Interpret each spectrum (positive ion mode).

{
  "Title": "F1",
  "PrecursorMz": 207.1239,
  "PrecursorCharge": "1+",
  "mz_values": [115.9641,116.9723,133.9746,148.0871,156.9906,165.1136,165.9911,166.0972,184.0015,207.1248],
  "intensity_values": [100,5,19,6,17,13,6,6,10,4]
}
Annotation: Ion formula probably C10H15N4O+. Another ion of the same compound would help confirm this. Much of the strong signal is not assigned to this ion. Observed at 561 s.

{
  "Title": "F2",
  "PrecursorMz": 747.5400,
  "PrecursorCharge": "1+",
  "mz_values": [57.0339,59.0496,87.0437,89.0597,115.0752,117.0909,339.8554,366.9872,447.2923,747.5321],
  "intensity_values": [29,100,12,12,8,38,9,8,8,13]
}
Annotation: By mass alone: 117.0909 C6H13O2+, 115.0752 C6H11O2+, 89.0597 C4H9O2+, 87.0437 C4H7O2+, 59.0496 C3H7O+, 57.0339 C3H5O+. Observed at 562 s.

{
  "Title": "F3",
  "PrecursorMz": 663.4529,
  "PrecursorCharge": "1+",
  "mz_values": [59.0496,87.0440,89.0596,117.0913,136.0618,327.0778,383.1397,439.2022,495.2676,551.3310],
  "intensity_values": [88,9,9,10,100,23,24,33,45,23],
  "annotation": ["C3H7O+","","","","","C18H16O4P+","C22H24O4P+","C26H32O4P+","C30H40O4P+ (C12H24 lost)",""]
}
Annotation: Ion formula probably C42H64O4P+. This scan alone may not settle the call. Observed at 562 s.

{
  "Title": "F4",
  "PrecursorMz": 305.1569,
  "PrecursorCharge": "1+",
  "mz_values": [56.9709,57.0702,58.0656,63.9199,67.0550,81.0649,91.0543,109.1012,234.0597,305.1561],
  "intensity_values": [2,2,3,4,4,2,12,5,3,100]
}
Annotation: By mass alone: 109.1012 C8H13+, 91.0543 C7H7+, 58.0656 C3H8N+, 57.0702 C4H9+. Possible markers: 91.0543 (benzyl or tropylium). Observed at 563 s.

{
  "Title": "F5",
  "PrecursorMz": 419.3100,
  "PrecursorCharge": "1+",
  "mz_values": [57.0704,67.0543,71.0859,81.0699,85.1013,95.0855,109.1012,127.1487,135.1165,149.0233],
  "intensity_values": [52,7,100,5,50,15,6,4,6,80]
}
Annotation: By mass alone: 135.1165 C10H15+, 109.1012 C8H13+, 95.0855 C7H11+, 85.1013 C6H13+, 81.0699 C6H9+, 71.0859 C5H11+, 67.0543 C5H7+, 57.0704 C4H9+. Observed at 563 s.

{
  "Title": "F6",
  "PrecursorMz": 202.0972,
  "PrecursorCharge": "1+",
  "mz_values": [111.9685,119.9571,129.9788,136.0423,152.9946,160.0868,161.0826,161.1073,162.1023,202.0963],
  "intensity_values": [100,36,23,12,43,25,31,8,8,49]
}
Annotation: Precursor loses C2H2O to 160.0868. By mass alone: 162.1023 C9H12N3+, 160.0868 C9H10N3+. Observed at 564 s.

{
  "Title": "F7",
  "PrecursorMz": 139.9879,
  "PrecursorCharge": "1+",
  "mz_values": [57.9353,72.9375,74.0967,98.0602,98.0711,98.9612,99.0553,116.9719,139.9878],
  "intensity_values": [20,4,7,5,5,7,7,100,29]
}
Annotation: Reads as inorganic or metal-containing ion. This scan alone may not settle the call. Observed at 565 s.

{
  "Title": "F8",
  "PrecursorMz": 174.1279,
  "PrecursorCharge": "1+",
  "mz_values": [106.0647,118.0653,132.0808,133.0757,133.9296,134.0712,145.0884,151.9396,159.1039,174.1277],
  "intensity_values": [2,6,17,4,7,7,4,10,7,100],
  "annotation": ["C7H8N+ (C5H8 lost)","C8H8N+ (C4H8 lost)","C9H10N+ (C3H6 lost)","","","","C10H11N+•","","C11H13N+•","C12H16N+ (precursor)"]
}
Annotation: [M+H]+ of C12H15N; best candidate, uncertain: 2,2,4-Trimethyl-1,2-dihydroquinoline, CC1=CC(C)(C)Nc2ccccc21. Observed at 567 s.
Structure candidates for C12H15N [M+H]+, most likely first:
  2,2,4-Trimethyl-1,2-dihydroquinoline, CC1=CC(C)(C)Nc2ccccc21 0.62
  none of these 0.38

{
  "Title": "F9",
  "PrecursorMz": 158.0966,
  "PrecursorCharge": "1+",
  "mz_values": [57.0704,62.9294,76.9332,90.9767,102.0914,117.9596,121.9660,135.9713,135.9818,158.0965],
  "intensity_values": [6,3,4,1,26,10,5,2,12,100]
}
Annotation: Reads as inorganic or metal-containing ion. This scan alone may not settle the call. Observed at 567 s.

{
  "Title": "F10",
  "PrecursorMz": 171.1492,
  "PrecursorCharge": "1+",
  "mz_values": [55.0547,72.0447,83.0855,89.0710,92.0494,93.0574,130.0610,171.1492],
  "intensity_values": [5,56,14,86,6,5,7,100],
  "annotation": ["C4H7+ (C5H12N2O lost)","C3H6NO+ (C6H13N lost)","C6H11+ (C3H8N2O lost)","C3H9N2O+ (C6H10 lost)","C6H6N+ (C3H13NO lost)","","","C9H19N2O+ (precursor)"]
}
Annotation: [M+H]+ of C9H18N2O; best candidate, uncertain: 3-Cyclohexyl-1,1-dimethylurea, CN(C)C(=O)NC1CCCCC1. Observed at 568 s.
Structure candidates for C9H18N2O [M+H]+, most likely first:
  3-Cyclohexyl-1,1-dimethylurea, CN(C)C(=O)NC1CCCCC1 0.58
  none of these 0.42

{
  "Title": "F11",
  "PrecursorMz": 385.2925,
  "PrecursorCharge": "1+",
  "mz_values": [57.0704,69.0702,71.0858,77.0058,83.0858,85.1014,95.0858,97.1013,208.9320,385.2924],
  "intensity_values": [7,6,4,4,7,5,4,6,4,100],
  "annotation": ["C4H9+","C5H9+","C5H11+","","C6H11+","C6H13+","C7H11+","C7H13+","","C20H42NaO5+ (precursor)"]
}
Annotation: Tentatively 3,6,9,12-Tetraoxatetracosan-1-ol, CCCCCCCCCCCCOCCOCCOCCOCCO or a related isomer (C20H42O5, [M+Na]+). Another ion of the same compound would help confirm this. Observed at 568 s.

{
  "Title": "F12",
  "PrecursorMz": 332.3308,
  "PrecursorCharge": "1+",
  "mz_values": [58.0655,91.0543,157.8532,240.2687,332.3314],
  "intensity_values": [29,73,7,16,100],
  "annotation": ["C3H8N+","C7H7+","","C16H34N+ (C7H8 lost)","C23H42N+ (precursor)"]
}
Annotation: Tentatively Benzyl-dimethyl-tetradecylammonium, CCCCCCCCCCCCCC[N+](C)(C)Cc1ccccc1 or a related isomer (C23H42N, [M]+). Observed at 569 s.
Structure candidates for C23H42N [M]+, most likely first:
  Benzyl-dimethyl-tetradecylammonium, CCCCCCCCCCCCCC[N+](C)(C)Cc1ccccc1 0.53
  none of these 0.47

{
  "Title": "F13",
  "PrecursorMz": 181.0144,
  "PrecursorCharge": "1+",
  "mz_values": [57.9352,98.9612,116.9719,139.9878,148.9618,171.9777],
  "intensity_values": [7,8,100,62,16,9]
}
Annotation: Reads as inorganic or metal-containing ion. Observed at 569 s.

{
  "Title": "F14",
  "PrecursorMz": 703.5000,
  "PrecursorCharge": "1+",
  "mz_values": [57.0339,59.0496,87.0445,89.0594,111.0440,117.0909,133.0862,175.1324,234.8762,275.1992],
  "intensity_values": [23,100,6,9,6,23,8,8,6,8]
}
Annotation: By mass alone: 133.0862 C6H13O3+, 117.0909 C6H13O2+, 111.0440 C6H7O2+, 89.0594 C4H9O2+, 87.0445 C4H7O2+, 59.0496 C3H7O+, 57.0339 C3H5O+. Tentative formulas, best first: C38H71O11+ 0.36. Observed at 569 s.

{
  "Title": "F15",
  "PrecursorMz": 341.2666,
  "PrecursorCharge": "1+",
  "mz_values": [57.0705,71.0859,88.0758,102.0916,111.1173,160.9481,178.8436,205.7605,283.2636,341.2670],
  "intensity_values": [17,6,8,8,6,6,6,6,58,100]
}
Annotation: By mass alone: 111.1173 C8H15+, 102.0916 C5H12NO+, 88.0758 C4H10NO+, 71.0859 C5H11+, 57.0705 C4H9+. Observed at 570 s.

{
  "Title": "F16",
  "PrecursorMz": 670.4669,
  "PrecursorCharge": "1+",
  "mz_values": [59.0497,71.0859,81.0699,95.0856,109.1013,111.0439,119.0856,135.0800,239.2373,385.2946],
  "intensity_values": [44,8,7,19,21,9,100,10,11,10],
  "annotation": ["C3H7O+","C5H11+","C6H9+","C7H11+","C8H13+","C6H7O2+","C9H11+","C9H11O+","C16H31O+","C22H41O5+"]
}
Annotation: Likely formula C40H60O7 ([M+NH4]+, ion C40H64NO7+). This scan alone may not settle the call. Observed at 571 s.

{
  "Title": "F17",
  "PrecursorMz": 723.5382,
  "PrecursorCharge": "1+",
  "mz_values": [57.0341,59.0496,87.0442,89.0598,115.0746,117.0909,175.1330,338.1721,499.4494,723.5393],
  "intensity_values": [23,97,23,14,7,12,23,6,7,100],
  "annotation": ["C3H5O+","C3H7O+","C4H7O2+","","C6H11O2+","C6H13O2+","C9H19O3+","","C32H60NaO2+","C40H76NaO9+ (precursor)"]
}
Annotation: Ion formula probably C40H76NaO9+. Another ion of the same compound would help confirm this. Observed at 571 s.

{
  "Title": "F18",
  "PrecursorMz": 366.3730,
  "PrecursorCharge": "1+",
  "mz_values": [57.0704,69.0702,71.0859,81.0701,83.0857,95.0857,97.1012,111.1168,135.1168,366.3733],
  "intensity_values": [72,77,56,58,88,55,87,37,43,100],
  "annotation": ["C4H9+","C5H9+","C5H11+","C6H9+","C6H11+","C7H11+","C7H13+","C8H15+","C10H15+","C24H48NO+ (precursor)"]
}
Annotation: Likely formula C24H47NO ([M+H]+, ion C24H48NO+). Class: Fatty Acyls. Observed at 571 s.

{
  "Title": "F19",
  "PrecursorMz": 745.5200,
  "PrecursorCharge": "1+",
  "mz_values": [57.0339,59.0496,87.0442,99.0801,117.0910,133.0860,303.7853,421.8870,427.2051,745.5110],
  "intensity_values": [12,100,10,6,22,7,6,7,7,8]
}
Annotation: By mass alone: 133.0860 C6H13O3+, 117.0910 C6H13O2+, 87.0442 C4H7O2+, 59.0496 C3H7O+, 57.0339 C3H5O+. Tentative formulas, best first: C51H69O4+ 0.27. Observed at 571 s.

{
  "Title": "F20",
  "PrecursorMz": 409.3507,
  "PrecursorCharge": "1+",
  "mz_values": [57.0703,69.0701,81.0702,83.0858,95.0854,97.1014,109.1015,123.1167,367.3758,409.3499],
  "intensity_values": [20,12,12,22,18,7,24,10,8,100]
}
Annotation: By mass alone: 123.1167 C9H15+, 109.1015 C8H13+, 97.1014 C7H13+, 95.0854 C7H11+, 83.0858 C6H11+, 81.0702 C6H9+, 69.0701 C5H9+, 57.0703 C4H9+. Observed at 572 s.

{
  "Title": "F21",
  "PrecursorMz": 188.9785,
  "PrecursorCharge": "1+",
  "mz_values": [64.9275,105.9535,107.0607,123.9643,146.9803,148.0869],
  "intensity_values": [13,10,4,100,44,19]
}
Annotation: Reads as inorganic or metal-containing ion. Observed at 573 s.

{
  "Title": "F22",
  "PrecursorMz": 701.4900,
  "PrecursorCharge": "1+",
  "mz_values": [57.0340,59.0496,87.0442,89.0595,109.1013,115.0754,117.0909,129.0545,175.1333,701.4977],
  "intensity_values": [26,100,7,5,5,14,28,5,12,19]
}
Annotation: Tentative formulas, best first: C42H70O6P+ 0.53. Top candidate: [M+H]+ of C42H69O6P. Under C42H70O6P+: fragments: 175.1333 C9H19O3+, 129.0545 C6H9O3+, 117.0909 C6H13O2+, 115.0754 C6H11O2+, 109.1013 C8H13+, 87.0442 C4H7O2+, 59.0496 C3H7O+, 57.0340 C3H5O+. Observed at 574 s.

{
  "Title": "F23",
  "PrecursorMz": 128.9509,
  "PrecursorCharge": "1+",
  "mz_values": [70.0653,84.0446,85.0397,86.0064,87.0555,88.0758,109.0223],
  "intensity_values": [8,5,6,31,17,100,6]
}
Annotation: Not annotated. Observed at 574 s.

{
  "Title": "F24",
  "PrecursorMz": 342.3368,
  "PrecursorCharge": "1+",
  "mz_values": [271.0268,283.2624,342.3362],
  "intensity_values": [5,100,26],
  "annotation": ["","C18H35O2+ (C3H9N lost)","C21H44NO2+ (precursor)"]
}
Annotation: Tentatively hexadecanoylcholine, CCCCCCCCCCCCCCCC(=O)OCC[N+](C)(C)C or a related isomer (C21H44NO2, [M]+). This scan alone may not settle the call. Observed at 575 s.
Structure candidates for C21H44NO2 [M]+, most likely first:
  hexadecanoylcholine, CCCCCCCCCCCCCCCC(=O)OCC[N+](C)(C)C 0.68
  none of these 0.32

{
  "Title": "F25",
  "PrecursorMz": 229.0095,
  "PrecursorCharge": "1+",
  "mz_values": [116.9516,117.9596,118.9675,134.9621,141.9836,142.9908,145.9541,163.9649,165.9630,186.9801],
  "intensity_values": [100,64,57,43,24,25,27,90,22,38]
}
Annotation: Reads as inorganic or metal-containing ion. Observed at 575 s.

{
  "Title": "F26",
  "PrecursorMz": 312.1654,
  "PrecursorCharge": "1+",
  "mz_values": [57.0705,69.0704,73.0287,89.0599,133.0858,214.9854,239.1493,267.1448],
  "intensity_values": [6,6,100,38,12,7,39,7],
  "annotation": ["C4H9+","C5H9+","C3H5O2+","C4H9O2+","C6H13O3+ (C6H13NO5 lost)","","C10H23O6+ (C2H3NO2 lost)","C11H23O7+ (CH3NO lost)"]
}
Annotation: Likely formula C12H22O8 ([M+NH4]+, ion C12H26NO8+). Observed at 575 s.
Structure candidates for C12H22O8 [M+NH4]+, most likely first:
  O=COCCOCCOCCOCCOCCOC=O (in silico) 0.16
  O=C(O)CCOCCOCCOCCOCCC(=O)O 0.05
  none of these 0.79

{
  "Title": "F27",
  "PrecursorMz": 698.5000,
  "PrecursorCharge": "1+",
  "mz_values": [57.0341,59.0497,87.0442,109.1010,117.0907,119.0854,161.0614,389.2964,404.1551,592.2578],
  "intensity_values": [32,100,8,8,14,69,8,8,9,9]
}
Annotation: By mass alone: 119.0854 C9H11+, 117.0907 C6H13O2+, 109.1010 C8H13+, 87.0442 C4H7O2+, 59.0497 C3H7O+, 57.0341 C3H5O+. Observed at 576 s.

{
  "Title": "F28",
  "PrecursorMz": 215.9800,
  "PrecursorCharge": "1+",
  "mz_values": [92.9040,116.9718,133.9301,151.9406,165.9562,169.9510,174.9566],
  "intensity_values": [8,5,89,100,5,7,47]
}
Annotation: Reads as inorganic or metal-containing ion. Observed at 577 s.

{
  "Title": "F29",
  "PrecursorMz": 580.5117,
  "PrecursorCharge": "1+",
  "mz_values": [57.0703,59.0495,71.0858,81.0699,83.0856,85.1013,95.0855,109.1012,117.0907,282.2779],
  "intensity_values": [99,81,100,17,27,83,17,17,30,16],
  "annotation": ["C4H9+","C3H7O+","C5H11+","C6H9+","C6H11+","C6H13+","C7H11+","C8H13+","C6H13O2+",""]
}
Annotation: Likely formula C32H66O7 ([M+NH4]+, ion C32H70NO7+). This scan alone may not settle the call. Observed at 578 s.
Structure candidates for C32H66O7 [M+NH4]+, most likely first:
  CCCCCCCCCCCCCCCCCCCCOCCOCCOCCOCCOCCOCCO (in silico) 0.13
  CCCCCCCCCCOCCOCCOCCOCCOCCOCCOCCCCCCCCCC 0.03
  none of these 0.84

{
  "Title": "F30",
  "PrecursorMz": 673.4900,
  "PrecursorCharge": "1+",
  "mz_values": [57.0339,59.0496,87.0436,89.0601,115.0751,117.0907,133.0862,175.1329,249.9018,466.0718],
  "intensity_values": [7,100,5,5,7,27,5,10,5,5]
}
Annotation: By mass alone: 117.0907 C6H13O2+, 115.0751 C6H11O2+, 59.0496 C3H7O+, 57.0339 C3H5O+. Tentative formulas, best first: C37H69O10+ 0.26. Observed at 579 s.

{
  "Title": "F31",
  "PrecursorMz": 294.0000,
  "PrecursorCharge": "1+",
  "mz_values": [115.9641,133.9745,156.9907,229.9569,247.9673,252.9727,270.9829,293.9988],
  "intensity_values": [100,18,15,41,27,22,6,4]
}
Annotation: Reads as inorganic or metal-containing ion. Observed at 579 s.

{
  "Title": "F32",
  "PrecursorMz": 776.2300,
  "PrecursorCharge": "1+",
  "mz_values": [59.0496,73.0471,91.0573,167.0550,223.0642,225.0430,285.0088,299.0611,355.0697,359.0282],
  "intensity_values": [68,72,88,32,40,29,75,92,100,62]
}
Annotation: Reads as siloxane background ion. Observed at 579 s.

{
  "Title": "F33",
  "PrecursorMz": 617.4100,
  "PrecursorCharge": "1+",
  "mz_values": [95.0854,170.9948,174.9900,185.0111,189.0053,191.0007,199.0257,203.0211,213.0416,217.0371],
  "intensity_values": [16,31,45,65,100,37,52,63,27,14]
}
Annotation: By mass alone: 95.0854 C7H11+. Observed at 580 s.

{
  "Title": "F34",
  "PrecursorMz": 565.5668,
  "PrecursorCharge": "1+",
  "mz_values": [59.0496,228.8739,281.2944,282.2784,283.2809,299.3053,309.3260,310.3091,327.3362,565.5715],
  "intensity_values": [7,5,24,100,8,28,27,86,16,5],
  "annotation": ["C3H7O+","","C18H37N2+","C18H36NO+","","C18H39N2O+","C20H41N2+","","C20H43N2O+","C36H73N2O2+ (precursor)"]
}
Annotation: [M+H]+ of C36H72N2O2; probably N-[2-(hexadecanoylamino)ethyl]octadecanamide, CCCCCCCCCCCCCCCCCC(=O)NCCNC(=O)CCCCCCCCCCCCCCC or a near isomer. Class: Fatty Acyls. Observed at 580 s.
Structure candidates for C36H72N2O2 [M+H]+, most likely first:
  N-[2-(hexadecanoylamino)ethyl]octadecanamide, CCCCCCCCCCCCCCCCCC(=O)NCCNC(=O)CCCCCCCCCCCCCCC 0.73
  none of these 0.27

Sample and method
Source: Mus musculus
Instrument: Q Exactive
Preparation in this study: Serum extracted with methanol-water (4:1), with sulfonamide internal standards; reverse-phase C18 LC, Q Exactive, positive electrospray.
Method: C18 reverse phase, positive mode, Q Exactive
Material: serum
Treatment: control (no sleep deprivation)
Health: healthy
Strain: C57BL/6N
Extract: methanol-water (4:1)
Study: ONR Primary - plasma
